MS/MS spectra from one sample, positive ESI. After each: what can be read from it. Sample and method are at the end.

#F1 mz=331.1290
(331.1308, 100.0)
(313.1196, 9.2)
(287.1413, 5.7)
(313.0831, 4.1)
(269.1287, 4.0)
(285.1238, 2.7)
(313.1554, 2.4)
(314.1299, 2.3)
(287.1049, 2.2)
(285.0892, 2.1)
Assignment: Ion formula C17H19N2O5+; adduct and structure open. It comes off at 161 s.

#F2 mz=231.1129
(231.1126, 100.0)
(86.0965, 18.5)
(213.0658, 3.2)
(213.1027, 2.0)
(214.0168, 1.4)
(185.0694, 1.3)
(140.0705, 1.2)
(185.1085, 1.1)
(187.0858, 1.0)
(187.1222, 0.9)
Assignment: Ion formula probably C13H15N2O2+. It comes off at 157 s.

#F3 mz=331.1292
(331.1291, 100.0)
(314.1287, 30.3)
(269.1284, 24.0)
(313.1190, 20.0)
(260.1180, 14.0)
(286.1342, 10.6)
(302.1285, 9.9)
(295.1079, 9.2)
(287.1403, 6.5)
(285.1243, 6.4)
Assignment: Ion formula probably C17H19N2O5+. This scan alone may not settle the call. It comes off at 184 s.

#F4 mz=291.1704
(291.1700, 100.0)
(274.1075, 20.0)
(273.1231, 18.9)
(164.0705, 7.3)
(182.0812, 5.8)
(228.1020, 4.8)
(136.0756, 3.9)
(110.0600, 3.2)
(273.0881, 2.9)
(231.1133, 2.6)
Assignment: Small ions: 136.0756 C8H10NO+, 110.0600 C6H8NO+. Possible markers: 136.0756 (tyrosine immonium). It comes off at 190 s.

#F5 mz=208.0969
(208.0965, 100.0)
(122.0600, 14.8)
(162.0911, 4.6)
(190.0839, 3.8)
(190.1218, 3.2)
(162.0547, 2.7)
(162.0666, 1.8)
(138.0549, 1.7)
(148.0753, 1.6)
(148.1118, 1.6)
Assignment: C11H14NO3+; most likely C11H13NO3 as [M+H]+. No structure assigned. It comes off at 189 s.
Peak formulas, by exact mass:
- 122.0600 = C7H8NO+ (loss of C4H6O2)
- 138.0549 = C7H8NO2+ (loss of C4H6O)
- 148.0753 = C9H10NO+ (loss of C2H4O2)
- 162.0547 = C9H8NO2+ (loss of C2H6O)
- 162.0666 = C10H10O2+•
- 162.0911 = C10H12NO+ (loss of CH2O2)
- 208.0965 = C11H14NO3+ (precursor)

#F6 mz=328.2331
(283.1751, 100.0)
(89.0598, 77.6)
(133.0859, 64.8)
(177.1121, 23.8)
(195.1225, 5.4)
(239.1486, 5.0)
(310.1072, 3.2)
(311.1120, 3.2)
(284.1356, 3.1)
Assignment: Tentatively CCOCCOCCOCCOCCOCCOCCO (C14H30O7, [M+NH4]+). It comes off at 174 s.
Peak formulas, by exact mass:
- 89.0598 = C4H9O2+
- 133.0859 = C6H13O3+ (loss of C8H21NO4)
- 177.1121 = C8H17O4+ (loss of C6H17NO3)
- 195.1225 = C8H19O5+ (loss of C6H15NO2)
- 239.1486 = C10H23O6+ (loss of C4H11NO)
- 283.1751 = C12H27O7+ (loss of C2H7N)
Structure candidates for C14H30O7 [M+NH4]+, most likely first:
- CCOCCOCCOCCOCCOCCOCCO (63%)
- not listed (37%)

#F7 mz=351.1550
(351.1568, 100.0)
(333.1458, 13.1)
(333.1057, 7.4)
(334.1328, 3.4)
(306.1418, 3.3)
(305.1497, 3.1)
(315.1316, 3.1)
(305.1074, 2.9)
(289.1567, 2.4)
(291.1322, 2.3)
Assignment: Ion formula probably C17H23N2O6+. It comes off at 170 s.

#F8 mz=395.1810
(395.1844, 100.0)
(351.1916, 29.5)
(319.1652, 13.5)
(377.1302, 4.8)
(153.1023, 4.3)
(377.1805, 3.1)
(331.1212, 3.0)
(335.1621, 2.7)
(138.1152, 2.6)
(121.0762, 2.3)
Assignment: Neutral losses: CO2 to 351.1916. Small ions: 153.1023 C8H13N2O+, 121.0762 C7H9N2+. It comes off at 159 s.

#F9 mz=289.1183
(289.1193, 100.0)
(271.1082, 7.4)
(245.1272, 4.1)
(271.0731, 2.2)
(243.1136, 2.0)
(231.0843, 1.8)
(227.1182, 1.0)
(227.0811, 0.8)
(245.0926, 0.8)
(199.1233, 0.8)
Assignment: C15H17N2O4+; most likely C15H16N2O4 as [M+H]+. No structure assigned. It comes off at 151 s.
Peak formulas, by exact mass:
- 199.1233 = C13H15N2+ (loss of C2H2O4)
- 227.0811 = C13H11N2O2+ (loss of C2H6O2)
- 227.1182 = C14H15N2O+ (loss of CH2O3)
- 243.1136 = C14H15N2O2+ (loss of CH2O2)
- 245.0926 = C13H13N2O3+ (loss of C2H4O)
- 271.1082 = C15H15N2O3+ (loss of H2O)
- 289.1193 = C15H17N2O4+ (precursor)
Structure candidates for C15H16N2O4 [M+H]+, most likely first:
- Apaziquone, Cn1c(C=CCO)c(CO)c2c1C(=O)C=C(N1CC1)C2=O (27%)
- CC1=NC(=Cc2[nH]c(C)c(C(=O)O)c2C)C(C)=C1C(=O)O (4%)
- not listed (69%)

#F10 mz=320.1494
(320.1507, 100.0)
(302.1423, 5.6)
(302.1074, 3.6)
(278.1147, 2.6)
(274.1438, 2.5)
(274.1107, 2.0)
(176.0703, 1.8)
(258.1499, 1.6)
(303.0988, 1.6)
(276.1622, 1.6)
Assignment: C17H22NO5+; most likely C17H21NO5 as [M+H]+. No structure assigned. It comes off at 155 s.

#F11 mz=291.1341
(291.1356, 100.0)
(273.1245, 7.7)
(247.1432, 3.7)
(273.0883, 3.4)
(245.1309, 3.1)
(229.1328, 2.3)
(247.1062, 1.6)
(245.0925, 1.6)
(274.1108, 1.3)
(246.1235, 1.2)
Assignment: Ion formula C15H19N2O4+; adduct and structure open. It comes off at 152 s.

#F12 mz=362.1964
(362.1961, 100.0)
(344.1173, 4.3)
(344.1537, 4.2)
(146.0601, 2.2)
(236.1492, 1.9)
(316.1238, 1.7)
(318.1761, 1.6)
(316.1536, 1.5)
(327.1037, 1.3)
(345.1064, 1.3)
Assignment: Neutral losses: C2H6O to 316.1536. It comes off at 180 s.

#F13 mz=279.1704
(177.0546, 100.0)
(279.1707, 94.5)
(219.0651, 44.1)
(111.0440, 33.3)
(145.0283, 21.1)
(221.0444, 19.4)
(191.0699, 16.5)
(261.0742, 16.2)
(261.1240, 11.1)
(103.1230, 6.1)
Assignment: Tentatively Feruloylcadaverine, COc1cc(C=CC(=O)NCCCCCN)ccc1O or a related isomer (C15H22N2O3, [M+H]+). It comes off at 190 s.
Peak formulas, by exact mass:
- 103.1230 = C5H15N2+ (loss of C10H8O3)
- 111.0440 = C6H7O2+ (loss of C9H16N2O)
- 145.0283 = C9H5O2+ (loss of C6H18N2O)
- 177.0546 = C10H9O3+ (loss of C5H14N2)
- 191.0699 = C11H11O3+ (loss of C4H12N2)
- 279.1707 = C15H23N2O3+ (precursor)
Structure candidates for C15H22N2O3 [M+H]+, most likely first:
- Feruloylcadaverine, COc1cc(C=CC(=O)NCCCCCN)ccc1O (36%)
- not listed (64%)

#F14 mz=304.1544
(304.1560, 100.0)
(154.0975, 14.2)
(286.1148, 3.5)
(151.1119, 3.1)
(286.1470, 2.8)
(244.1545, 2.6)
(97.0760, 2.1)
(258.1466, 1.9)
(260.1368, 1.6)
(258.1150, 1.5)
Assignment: Small ions: 154.0975 C7H12N3O+, 151.1119 C10H15O+, 97.0760 C5H9N2+. It comes off at 162 s.

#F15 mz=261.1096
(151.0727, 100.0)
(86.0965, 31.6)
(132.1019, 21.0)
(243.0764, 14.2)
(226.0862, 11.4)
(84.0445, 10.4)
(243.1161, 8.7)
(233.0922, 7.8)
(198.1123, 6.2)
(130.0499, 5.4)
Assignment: Small ions: 132.1019 C6H14NO2+, 130.0499 C5H8NO3+, 86.0965 C5H12N+, 84.0445 C4H6NO+. Possible markers: 86.0965 (leucine or isoleucine immonium). It comes off at 157 s.

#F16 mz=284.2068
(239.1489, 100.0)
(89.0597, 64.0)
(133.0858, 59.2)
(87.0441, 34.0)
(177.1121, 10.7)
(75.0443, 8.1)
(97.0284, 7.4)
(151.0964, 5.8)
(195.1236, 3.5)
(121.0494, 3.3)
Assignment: Tentatively 3,6,9,12,15-Pentaoxaheptadecan-1-ol, CCOCCOCCOCCOCCOCCO (C12H26O6, [M+NH4]+). It comes off at 144 s.
Peak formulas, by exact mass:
- 75.0443 = C3H7O2+
- 87.0441 = C4H7O2+ (loss of C8H23NO4)
- 89.0597 = C4H9O2+ (loss of C8H21NO4)
- 97.0284 = C5H5O2+ (loss of C7H25NO4)
- 133.0858 = C6H13O3+ (loss of C6H17NO3)
- 151.0964 = C6H15O4+ (loss of C6H15NO2)
- 239.1489 = C10H23O6+ (loss of C2H7N)
Structure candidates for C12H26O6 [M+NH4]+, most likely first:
- 3,6,9,12,15-Pentaoxaheptadecan-1-ol, CCOCCOCCOCCOCCOCCO (54%)
- not listed (46%)

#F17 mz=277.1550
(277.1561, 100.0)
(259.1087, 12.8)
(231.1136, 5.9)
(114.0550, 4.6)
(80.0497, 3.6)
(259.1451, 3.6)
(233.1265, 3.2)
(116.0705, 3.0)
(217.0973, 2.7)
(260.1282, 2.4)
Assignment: Ion formula probably C15H21N2O3+. Another ion of the same compound would help confirm this. It comes off at 160 s.
Peak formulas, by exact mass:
- 80.0497 = C5H6N+ (loss of C10H15NO3)
- 114.0550 = C5H8NO2+ (loss of C10H13NO)
- 116.0705 = C5H10NO2+ (loss of C10H11NO)
- 217.0973 = C12H13N2O2+ (loss of C3H8O)
- 231.1136 = C13H15N2O2+ (loss of C2H6O)
- 259.1451 = C15H19N2O2+ (loss of H2O)
- 260.1282 = C15H18NO3+ (loss of NH3)
- 277.1561 = C15H21N2O3+ (precursor)

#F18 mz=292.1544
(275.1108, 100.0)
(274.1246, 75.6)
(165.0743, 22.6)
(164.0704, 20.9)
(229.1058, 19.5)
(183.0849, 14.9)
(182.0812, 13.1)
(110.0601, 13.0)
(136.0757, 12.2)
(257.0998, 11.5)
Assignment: Small ions: 136.0757 C8H10NO+, 110.0601 C6H8NO+. It comes off at 186 s.

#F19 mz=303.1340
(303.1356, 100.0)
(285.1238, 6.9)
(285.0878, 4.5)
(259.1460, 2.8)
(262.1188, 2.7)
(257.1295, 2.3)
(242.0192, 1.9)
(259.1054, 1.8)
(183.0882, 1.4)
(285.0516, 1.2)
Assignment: Ion formula probably C16H19N2O4+. This scan alone may not settle the call. It comes off at 171 s.

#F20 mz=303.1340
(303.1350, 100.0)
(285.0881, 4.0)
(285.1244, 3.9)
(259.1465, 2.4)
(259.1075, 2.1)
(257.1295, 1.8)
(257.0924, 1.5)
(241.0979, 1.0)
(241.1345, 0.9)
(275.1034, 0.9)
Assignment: Ion formula C16H19N2O4+; adduct and structure open. It comes off at 147 s.
Peak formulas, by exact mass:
- 241.0979 = C14H13N2O2+ (loss of C2H6O2)
- 241.1345 = C15H17N2O+ (loss of CH2O3)
- 257.0924 = C14H13N2O3+ (loss of C2H6O)
- 257.1295 = C15H17N2O2+ (loss of CH2O2)
- 259.1075 = C14H15N2O3+ (loss of C2H4O)
- 275.1034 = C14H15N2O4+ (loss of C2H4)
- 285.1244 = C16H17N2O3+ (loss of H2O)
- 303.1350 = C16H19N2O4+ (precursor)

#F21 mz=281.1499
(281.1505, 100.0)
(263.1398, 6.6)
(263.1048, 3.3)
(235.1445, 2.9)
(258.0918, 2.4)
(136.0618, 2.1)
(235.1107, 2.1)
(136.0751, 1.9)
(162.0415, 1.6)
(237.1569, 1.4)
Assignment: Ion formula probably C14H21N2O4+. It comes off at 151 s.
Peak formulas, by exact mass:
- 136.0751 = C8H10NO+ (loss of C6H11NO3)
- 162.0415 = C8H6N2O2+•
- 235.1445 = C13H19N2O2+ (loss of CH2O2)
- 263.1398 = C14H19N2O3+ (loss of H2O)
- 281.1505 = C14H21N2O4+ (precursor)

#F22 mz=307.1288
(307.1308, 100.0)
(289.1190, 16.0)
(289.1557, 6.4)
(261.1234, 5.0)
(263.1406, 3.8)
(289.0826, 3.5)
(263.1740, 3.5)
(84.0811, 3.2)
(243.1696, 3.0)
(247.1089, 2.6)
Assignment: Neutral losses: H2O to 289.1190, CH2O2 to 261.1234. Small ions: 84.0811 C5H10N+. Possible markers: 84.0811 (lysine or pipecolate immonium). It comes off at 163 s.

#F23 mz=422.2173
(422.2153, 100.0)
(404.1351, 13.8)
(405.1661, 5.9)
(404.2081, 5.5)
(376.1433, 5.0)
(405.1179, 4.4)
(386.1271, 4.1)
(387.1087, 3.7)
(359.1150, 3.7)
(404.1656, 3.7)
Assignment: Unassigned. It comes off at 188 s.

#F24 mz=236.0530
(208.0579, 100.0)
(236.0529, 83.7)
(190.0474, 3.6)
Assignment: Neutral losses: CO to 208.0579. Tentative formulas, best first: C9H11NNaO5+, score 0.25. It comes off at 188 s.

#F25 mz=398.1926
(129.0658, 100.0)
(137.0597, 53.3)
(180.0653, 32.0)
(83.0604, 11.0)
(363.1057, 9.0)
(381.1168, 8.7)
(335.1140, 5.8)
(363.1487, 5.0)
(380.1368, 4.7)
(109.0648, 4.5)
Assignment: Small ions: 129.0658 C5H9N2O2+, 83.0604 C4H7N2+. Tentative formulas, best first: C18H28N3O7+, score 0.34. It comes off at 166 s.

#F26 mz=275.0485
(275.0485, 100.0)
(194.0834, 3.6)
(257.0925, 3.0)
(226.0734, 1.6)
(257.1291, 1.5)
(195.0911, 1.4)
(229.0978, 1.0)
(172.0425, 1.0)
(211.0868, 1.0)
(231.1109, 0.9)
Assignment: [M+H]+ of C13H10N2O3S, probably Ensulizole, O=S(=O)(O)c1ccc2nc(-c3ccccc3)[nH]c2c1. It comes off at 179 s.

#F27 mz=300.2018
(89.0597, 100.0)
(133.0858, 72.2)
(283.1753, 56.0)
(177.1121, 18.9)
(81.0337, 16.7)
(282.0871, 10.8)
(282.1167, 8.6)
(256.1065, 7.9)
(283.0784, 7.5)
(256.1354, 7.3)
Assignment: [M+NH4]+ of C12H26O7, probably Hexaethylene glycol, OCCOCCOCCOCCOCCOCCO. It comes off at 180 s.
Peak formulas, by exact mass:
- 81.0337 = C5H5O+
- 89.0597 = C4H9O2+
- 133.0858 = C6H13O3+ (loss of C6H17NO4)
- 283.1753 = C12H27O7+ (loss of NH3)
Structure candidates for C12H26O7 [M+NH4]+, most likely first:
- Hexaethylene glycol, OCCOCCOCCOCCOCCOCCO (89%)
- not listed (11%)

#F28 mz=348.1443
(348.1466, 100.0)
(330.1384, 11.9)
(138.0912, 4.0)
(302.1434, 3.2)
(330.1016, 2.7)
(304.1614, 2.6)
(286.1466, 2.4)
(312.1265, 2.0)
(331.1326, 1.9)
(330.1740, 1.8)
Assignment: Small ions: 138.0912 C8H12NO+. It comes off at 173 s.

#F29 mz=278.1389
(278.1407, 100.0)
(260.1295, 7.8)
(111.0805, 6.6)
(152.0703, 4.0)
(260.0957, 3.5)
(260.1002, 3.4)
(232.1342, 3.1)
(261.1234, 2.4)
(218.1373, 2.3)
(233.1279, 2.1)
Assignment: Neutral losses: CH2O2 to 232.1342. Small ions: 152.0703 C8H10NO2+, 111.0805 C7H11O+. It comes off at 166 s.

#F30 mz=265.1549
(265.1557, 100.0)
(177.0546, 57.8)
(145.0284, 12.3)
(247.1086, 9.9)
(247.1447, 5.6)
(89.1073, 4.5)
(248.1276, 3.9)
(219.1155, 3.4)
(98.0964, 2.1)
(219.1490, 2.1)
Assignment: [M+H]+ of C14H20N2O3, probably Feruloylputrescine, COc1cc(C=CC(=O)NCCCCN)ccc1O. It comes off at 167 s.
Peak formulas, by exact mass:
- 89.1073 = C4H13N2+ (loss of C10H8O3)
- 145.0284 = C9H5O2+ (loss of C5H16N2O)
- 177.0546 = C10H9O3+ feruloyl acylium
- 247.1447 = C14H19N2O2+ (loss of H2O)
- 248.1276 = C14H18NO3+ (loss of NH3)
- 265.1557 = C14H21N2O3+ (precursor)
Structure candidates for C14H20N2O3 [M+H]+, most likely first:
- Feruloylputrescine, COc1cc(C=CC(=O)NCCCCN)ccc1O (74%)
- COc1ccc(C=CC(=O)NCCCCN)cc1O (3%)
- not listed (23%)

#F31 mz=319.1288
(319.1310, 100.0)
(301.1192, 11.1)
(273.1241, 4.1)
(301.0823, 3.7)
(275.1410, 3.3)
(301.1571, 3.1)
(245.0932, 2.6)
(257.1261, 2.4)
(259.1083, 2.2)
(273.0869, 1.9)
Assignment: Neutral losses: H2O to 301.1192, CH2O2 to 273.1241, C2H6O to 273.0869, C2H4O2 to 259.1083. It comes off at 161 s.

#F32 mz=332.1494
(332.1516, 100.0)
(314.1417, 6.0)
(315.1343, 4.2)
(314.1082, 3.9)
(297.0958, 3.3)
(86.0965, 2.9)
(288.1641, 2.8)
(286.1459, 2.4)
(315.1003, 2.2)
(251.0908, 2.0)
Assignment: Small ions: 86.0965 C5H12N+. Possible markers: 86.0965 (leucine or isoleucine immonium). It comes off at 176 s.

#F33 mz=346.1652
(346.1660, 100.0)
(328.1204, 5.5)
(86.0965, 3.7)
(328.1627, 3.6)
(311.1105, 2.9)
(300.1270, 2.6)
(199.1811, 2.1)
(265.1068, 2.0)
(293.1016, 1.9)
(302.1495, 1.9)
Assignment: Small ions: 86.0965 C5H12N+. Possible markers: 86.0965 (leucine or isoleucine immonium). It comes off at 187 s.

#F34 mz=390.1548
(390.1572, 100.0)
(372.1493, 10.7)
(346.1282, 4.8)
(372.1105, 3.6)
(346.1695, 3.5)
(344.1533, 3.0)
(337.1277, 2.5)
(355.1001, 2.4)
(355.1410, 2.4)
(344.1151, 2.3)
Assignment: Unassigned. It comes off at 186 s.

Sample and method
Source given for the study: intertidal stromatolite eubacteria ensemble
MS platform: Q Exactive
Sample metadata: setting: stromatolite barrage pool; method: C18 reverse phase, positive ESI, Q Exactive; material: pool water (dissolved organic matter); site: S1
Dataset: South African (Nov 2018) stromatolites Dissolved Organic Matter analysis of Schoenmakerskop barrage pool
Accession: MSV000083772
